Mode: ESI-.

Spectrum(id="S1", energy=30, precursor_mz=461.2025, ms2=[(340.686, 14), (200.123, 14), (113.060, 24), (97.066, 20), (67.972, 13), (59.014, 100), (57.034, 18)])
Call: Ion formula C21H33O11-; adduct and structure open. This scan alone may not settle the call. The spectrum may be mixed. tR 984 s.
Peak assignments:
113.060 C6H9O2-
97.066 C6H9O-
59.014 C2H3O2-
57.034 C3H5O-

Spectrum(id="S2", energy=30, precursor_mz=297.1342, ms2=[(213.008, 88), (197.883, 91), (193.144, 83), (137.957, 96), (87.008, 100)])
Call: Best ion formula, uncertain: C15H21O6-. This scan alone may not settle the call. The spectrum may be mixed. tR 984 s.

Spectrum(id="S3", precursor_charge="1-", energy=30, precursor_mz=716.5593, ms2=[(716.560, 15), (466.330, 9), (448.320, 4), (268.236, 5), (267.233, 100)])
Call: C40H79NO7P-; most likely C40H80NO7P as [M-H]-. No structure assigned. tR 985 s.
Peak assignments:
716.560 C40H79NO7P- precursor
466.330 C23H49NO6P-
448.320 C23H47NO5P-
267.233 C17H31O2-

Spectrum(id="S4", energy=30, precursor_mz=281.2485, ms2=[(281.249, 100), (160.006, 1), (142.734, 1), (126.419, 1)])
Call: Best ion formula, uncertain: C18H33O2-. This scan alone may not settle the call. tR 985 s.

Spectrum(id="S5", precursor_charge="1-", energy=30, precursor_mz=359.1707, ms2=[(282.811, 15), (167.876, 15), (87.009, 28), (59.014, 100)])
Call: Best ion formula, uncertain: C17H27O8-. tR 985 s.
Peak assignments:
87.009 C3H3O3-
59.014 C2H3O2-

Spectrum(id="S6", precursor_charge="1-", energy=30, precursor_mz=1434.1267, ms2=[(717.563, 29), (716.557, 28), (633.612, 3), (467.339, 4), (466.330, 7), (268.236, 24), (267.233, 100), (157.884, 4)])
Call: Tentatively the lipid PE O-35:1 (C40H80NO7P, [2M-H]-). Another ion of the same compound would help confirm this. tR 985 s.
Peak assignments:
466.330 C23H49NO6P-
267.233 C17H31O2-

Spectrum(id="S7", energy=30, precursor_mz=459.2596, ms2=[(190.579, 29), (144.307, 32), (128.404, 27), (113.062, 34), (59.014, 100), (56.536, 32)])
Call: Best ion formula, uncertain: C23H39O9-. The spectrum may be mixed. tR 985 s.
Peak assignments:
113.062 C6H9O2-
59.014 C2H3O2-

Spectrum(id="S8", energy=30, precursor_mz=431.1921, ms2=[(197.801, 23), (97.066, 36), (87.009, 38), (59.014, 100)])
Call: Best ion formula, uncertain: C20H31O10-. The spectrum may be mixed. tR 985 s.
Peak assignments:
97.066 C6H9O-
87.009 C3H3O3-
59.014 C2H3O2-

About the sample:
Instrument: Thermo Orbitrap ID-X Tribrid
Run type: pooled QC
Method: negative mode lipidomics, C18
Sample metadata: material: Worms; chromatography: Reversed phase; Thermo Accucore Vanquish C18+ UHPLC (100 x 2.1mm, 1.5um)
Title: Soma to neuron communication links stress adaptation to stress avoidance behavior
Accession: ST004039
